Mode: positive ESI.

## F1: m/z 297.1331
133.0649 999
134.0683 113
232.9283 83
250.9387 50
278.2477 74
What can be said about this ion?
C15H21O6+; most likely C15H20O6 as [M+H]+. No structure assigned. Elutes at 4.6 min.

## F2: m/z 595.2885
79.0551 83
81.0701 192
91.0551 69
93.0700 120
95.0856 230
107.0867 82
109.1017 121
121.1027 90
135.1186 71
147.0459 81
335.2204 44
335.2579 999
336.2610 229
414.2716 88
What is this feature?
Peaks explained: 335.2579 C21H35O3+, 95.0856 C7H11+, 81.0701 C6H9+. Probably LPI 18:3, C27H47O12P, as [M+H]+. Elutes at 4.7 min.

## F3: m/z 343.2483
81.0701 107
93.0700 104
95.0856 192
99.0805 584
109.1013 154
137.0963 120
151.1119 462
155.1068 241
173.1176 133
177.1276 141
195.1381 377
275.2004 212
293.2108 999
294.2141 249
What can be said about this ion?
Main product ions: 293.2108 C18H29O3+, 151.1119 C10H15O+, 99.0805 C6H11O+. Tentatively the lipid FA 18:2;O3 methyl ester (C19H34O5, [M+H]+). Elutes at 4.7 min.

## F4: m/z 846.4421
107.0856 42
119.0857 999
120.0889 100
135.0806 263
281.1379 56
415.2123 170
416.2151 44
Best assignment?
Tentative composition C48H64NO12+. Another ion of the same compound would help confirm this. Elutes at 4.9 min.

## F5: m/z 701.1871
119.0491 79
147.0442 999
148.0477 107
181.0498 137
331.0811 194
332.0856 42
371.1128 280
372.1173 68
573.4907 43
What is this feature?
Ranked ion formulas (unconfirmed): C29H37N2O16S+ 0.49. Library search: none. Elutes at 4.6 min.

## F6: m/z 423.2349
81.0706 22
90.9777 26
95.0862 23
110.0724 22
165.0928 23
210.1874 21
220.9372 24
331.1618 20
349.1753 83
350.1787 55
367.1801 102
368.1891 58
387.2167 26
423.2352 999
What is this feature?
Small ions: 95.0862 C7H11+, 81.0706 C6H9+. No formula scored well. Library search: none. Elutes at 4.7 min.

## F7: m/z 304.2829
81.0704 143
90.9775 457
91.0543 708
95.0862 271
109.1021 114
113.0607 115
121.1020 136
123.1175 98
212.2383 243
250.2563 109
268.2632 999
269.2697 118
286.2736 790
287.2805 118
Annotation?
Mass differences fit H2O to 286.2736. Small ions: 95.0862 C7H11+, 91.0543 C7H7+, 81.0704 C6H9+. Often a marker: 91.0543 (benzyl or tropylium); isomers are possible. No formula scored well. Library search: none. Elutes at 4.7 min.

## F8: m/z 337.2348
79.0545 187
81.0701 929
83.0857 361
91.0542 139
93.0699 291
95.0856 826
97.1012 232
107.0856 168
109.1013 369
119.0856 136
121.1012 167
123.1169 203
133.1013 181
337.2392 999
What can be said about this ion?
Small ions: 123.1169 C9H15+, 109.1013 C8H13+, 97.1012 C7H13+, 95.0856 C7H11+, 93.0699 C7H9+, 83.0857 C6H11+, 81.0701 C6H9+, 79.0545 C6H7+. No formula scored well. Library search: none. Elutes at 4.8 min.

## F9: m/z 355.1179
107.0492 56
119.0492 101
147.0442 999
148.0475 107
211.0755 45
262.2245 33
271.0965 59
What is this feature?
Peaks explained: 147.0442 C9H7O2+, 119.0492 C8H7O+. C20H19O6+; most likely C20H18O6 as [M+H]+. No structure assigned. Likely class: Cinnamic acids and derivatives. Elutes at 4.8 min.

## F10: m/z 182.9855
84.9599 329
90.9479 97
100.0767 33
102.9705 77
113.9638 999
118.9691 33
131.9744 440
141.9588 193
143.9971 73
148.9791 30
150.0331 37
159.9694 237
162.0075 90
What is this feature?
Reads as inorganic or metal-containing ion. Elutes at 4.6 min.

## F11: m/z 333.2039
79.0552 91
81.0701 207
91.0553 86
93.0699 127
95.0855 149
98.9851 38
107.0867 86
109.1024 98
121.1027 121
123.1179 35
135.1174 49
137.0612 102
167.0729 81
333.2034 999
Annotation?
Tentative composition C18H30NaO4+. This scan alone may not settle the call. Elutes at 4.7 min.

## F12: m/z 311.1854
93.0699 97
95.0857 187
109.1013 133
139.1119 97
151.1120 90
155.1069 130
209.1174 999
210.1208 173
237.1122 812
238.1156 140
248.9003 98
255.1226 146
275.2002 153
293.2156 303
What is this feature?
Mass differences fit C4H8 to 255.1226. Main product ions: 237.1122 C13H17O4+, 209.1174 C12H17O3+, 95.0857 C7H11+. C17H27O5+; most likely C17H26O5 as [M+H]+. No structure assigned. Elutes at 4.6 min.

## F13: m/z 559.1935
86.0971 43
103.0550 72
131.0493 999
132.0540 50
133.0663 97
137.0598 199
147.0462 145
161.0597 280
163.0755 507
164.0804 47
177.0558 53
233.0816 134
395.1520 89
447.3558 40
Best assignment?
Tentative composition C32H31O9+. Another ion of the same compound would help confirm this. Elutes at 4.5 min.

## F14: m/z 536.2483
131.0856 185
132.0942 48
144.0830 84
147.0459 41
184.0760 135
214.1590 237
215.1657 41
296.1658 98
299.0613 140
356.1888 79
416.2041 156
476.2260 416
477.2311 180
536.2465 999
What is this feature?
Mass differences fit C2H4O2 to 476.2260. Small ions: 131.0856 C10H11+. No formula scored well. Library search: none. Elutes at 4.7 min.

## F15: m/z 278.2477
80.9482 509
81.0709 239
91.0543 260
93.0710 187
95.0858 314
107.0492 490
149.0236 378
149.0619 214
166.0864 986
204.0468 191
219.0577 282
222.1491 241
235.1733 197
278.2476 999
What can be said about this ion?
Ion formula C18H32NO+; adduct and structure open. This scan alone may not settle the call. Elutes at 4.6 min.

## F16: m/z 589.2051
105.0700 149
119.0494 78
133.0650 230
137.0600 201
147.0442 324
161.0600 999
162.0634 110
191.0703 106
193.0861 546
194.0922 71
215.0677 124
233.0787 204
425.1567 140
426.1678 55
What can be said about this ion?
Fragment formulas: 193.0861 C11H13O3+, 161.0600 C10H9O2+. Tentative composition C31H34NaO10+. Elutes at 4.6 min.

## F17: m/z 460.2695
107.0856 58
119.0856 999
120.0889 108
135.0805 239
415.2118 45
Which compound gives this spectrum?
C26H38NO6+; most likely C26H34O6 as [M+NH4]+. No structure assigned. This scan alone may not settle the call. Elutes at 4.8 min.

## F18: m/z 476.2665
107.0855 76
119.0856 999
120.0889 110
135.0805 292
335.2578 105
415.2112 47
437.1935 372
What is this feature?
Small ions: 119.0856 C9H11+, 107.0855 C8H11+. No formula scored well. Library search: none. Elutes at 4.8 min.

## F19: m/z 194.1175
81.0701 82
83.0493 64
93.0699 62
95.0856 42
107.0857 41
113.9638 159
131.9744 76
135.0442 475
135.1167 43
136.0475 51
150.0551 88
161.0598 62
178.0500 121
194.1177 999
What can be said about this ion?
Mass differences fit C3H9N to 135.0442. Main product ions: 150.0551 C8H8NO2+, 135.0442 C8H7O2+, 83.0493 C5H7O+, 81.0701 C6H9+. Tentative composition C11H16NO2+. Elutes at 4.7 min.

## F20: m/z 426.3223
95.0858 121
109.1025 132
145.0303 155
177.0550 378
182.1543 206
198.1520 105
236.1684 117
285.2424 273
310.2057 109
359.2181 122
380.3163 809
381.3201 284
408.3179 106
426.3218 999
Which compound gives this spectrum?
Mass differences fit CH2O2 to 380.3163. Small ions: 95.0858 C7H11+. No formula scored well. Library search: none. Elutes at 4.8 min.

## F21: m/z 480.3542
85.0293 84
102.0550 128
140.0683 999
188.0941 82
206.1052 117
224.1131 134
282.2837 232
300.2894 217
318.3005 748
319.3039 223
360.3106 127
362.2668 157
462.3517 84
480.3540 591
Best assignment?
Mass differences fit C6H10O5 to 318.3005, C6H12O6 to 300.2894. Ion formula C24H50NO8+; adduct and structure open. This scan alone may not settle the call. Elutes at 4.7 min.

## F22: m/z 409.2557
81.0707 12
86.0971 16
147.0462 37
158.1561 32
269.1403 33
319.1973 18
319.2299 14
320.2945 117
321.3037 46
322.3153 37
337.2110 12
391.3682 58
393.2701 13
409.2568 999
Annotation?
Small ions: 86.0971 C5H12N+, 81.0707 C6H9+. No formula scored well. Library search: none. Elutes at 4.7 min.

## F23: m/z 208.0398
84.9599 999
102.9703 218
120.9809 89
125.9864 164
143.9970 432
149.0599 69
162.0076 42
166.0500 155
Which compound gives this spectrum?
Probably not a sample metabolite as such: calcium adduct ion, CaC7H10N3O2+. Elutes at 4.6 min.

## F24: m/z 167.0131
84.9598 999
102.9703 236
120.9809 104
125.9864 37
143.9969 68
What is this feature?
Reads as inorganic or metal-containing ion. Elutes at 4.7 min.

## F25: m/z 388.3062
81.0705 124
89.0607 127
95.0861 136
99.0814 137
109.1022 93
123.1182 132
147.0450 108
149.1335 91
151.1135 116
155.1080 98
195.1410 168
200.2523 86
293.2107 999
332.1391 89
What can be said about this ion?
Peaks explained: 293.2107 C18H29O3+, 99.0814 C6H11O+, 95.0861 C7H11+. C21H42NO5+; most likely C21H38O5 as [M+NH4]+. No structure assigned. Elutes at 4.7 min.
Chance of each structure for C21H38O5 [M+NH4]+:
CCC1OC(=O)C(C)C(O)C(C)CC(C)CC(C)C(=O)C(C)C(O)C1C: 0.08
CCC1CC(O)C(C)C(=O)C(C)CC(C)C(C)C(C)C(O)C(C)C(=O)O1: 0.04
CCCC1OC(=O)C(C)C(O)C(C)CC(C)CCC(=O)C(C)C(O)C1C: 0.03
not listed: 0.85

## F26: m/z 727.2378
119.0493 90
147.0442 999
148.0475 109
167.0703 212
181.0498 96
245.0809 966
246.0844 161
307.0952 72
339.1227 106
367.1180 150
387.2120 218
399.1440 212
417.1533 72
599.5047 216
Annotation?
Assigned ions: 387.2120 C30H27+, 245.0809 C14H13O4+, 147.0442 C9H7O2+. C40H39O13+; most likely C40H38O13 as [M+H]+. No structure assigned. Elutes at 4.7 min.
Chance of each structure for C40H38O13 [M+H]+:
COc1cc(C2OC(c3cc(OC)c(O)c(OC)c3)C(COC(=O)C=Cc3ccc(O)cc3)C2COC(=O)C=Cc2ccc(O)cc2)cc(C=O)c1O: 0.10
not listed: 0.90

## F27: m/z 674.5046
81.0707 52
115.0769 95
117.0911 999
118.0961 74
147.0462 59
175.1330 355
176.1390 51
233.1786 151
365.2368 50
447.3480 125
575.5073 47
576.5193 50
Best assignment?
Main product ions: 175.1330 C9H19O3+, 117.0911 C6H13O2+, 81.0707 C6H9+. [M+NH4]+ of C33H68O12; best candidate, uncertain: PPG (11), CC(O)COC(C)COC(C)COC(C)COC(C)COC(C)COC(C)COC(C)COC(C)COC(C)COC(C)CO. Likely class: Organooxygen compounds. Elutes at 4.7 min.
Chance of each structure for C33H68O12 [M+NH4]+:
PPG (11), CC(O)COC(C)COC(C)COC(C)COC(C)COC(C)COC(C)COC(C)COC(C)COC(C)COC(C)CO: 0.69
not listed: 0.31

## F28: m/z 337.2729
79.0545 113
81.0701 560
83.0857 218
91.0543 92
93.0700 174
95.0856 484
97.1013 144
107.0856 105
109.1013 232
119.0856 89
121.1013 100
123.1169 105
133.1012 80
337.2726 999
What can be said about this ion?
Tentatively the lipid MG 18:2 (C21H38O4, [M+H-H2O]+). Elutes at 4.8 min.

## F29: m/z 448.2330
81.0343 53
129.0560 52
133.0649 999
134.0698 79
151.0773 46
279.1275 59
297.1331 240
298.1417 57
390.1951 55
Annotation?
Assigned ions: 297.1331 C15H21O6+, 133.0649 C9H9O+, 81.0343 C5H5O+. C24H34NO7+; most likely C24H30O7 as [M+NH4]+. No structure assigned. Likely class: Benzene and substituted derivatives. Elutes at 4.6 min.

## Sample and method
Species: Zea mays
MS platform: Q-Exactive
Preparation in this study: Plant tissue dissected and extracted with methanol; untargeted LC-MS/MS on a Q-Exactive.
Material: corn plant tissue
Treatment: untreated control
Extract: methanol
Title: Corn-Bacillus Interaction V
